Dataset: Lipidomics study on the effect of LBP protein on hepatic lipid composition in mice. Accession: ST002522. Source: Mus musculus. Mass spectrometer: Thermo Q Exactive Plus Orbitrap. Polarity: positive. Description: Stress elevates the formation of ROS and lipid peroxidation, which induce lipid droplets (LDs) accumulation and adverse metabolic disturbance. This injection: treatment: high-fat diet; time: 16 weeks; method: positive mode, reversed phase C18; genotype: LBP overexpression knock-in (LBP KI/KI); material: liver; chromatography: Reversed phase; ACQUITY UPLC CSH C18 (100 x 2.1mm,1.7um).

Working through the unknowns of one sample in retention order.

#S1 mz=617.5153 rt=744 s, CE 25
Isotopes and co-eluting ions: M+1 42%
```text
- 339.2906:1 "C19H40NaO3+"
- 361.2721:1
- 617.5143:100 "precursor"
```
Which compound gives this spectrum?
Best ion formula, uncertain: C37H70NaO5+.

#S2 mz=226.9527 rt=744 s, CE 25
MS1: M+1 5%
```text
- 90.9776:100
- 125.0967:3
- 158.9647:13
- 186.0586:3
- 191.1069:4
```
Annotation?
Reads as salt cluster ion (C3HO4F3Na3+).

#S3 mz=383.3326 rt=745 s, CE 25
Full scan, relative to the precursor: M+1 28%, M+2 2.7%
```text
- 81.0709:3 "C6H9+"
- 95.0866:1 "C7H11+"
- 109.1019:1 "C8H13+"
- 135.1178:1 "C10H15+"
- 157.1019:1 "C12H13+"
- 163.1483:1
- 247.2437:1 "C18H31+ (C9H12O lost)"
- 365.3226:1 "C27H41+ (H2O lost)"
- 383.3324:100 "precursor"
```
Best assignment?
Tentatively 3,5-cholestadien-7-one, CC(C)CCCC(C)C1CCC2C3C(=O)C=C4C=CCCC4(C)C3CCC12C (C27H42O, [M+H]+). Class: Steroids and steroid derivatives.
Candidates, with the chance of each: 3,5-cholestadien-7-one, CC(C)CCCC(C)C1CCC2C3C(=O)C=C4C=CCCC4(C)C3CCC12C as [M+H]+, p=51% | CC(C)CCCC(C)C1CCC2C3=CC=C4CC(=O)CCC4(C)C3CCC21C as [M+H]+, p=13% | 7-Oxocholesterol, CC(C)CCCC(C)C1CCC2C3C(=O)C=C4CC(O)CCC4(C)C3CCC12C as [M+H-H2O]+, p=4% | CC(C)CCCC(C)C1CCC2C3C(C=O)=C4C=CCCC4(C)C3CCC12C as [M+H]+, p=4% | other, p=28%

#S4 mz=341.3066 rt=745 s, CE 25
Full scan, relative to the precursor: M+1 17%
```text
- 81.0707:24 "C6H9+"
- 83.0863:23 "C6H11+"
- 90.9773:19
- 95.0866:27 "C7H11+"
- 97.1019:27 "C7H13+"
- 109.1018:25 "C8H13+"
- 245.2277:22 "C18H29+ (C3H12O3 lost)"
- 263.2378:21
- 299.2587:71
- 341.3081:100 "precursor"
```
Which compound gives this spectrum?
C21H41O3+; most likely C21H40O3 as [M+H]+. No structure assigned.

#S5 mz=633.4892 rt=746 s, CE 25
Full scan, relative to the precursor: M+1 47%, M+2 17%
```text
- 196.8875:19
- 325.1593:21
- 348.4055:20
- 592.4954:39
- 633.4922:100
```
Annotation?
Ion formula C37H70KO5+; adduct and structure open. Another ion of the same compound would help confirm this.

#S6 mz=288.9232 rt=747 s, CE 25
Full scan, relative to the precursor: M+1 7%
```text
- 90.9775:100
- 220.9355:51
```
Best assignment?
Reads as inorganic or metal-containing ion. This scan alone may not settle the call.

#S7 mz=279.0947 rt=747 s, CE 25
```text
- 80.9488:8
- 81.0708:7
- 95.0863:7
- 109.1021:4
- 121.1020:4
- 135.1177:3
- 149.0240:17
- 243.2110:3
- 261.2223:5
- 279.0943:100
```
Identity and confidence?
Best ion formula, uncertain: C18H16OP+. This scan alone may not settle the call. The spectrum may be mixed.

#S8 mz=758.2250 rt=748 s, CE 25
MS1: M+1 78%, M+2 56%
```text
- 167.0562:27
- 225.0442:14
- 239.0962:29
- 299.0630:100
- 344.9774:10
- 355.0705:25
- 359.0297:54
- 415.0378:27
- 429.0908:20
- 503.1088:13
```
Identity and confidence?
Reads as siloxane background ion.
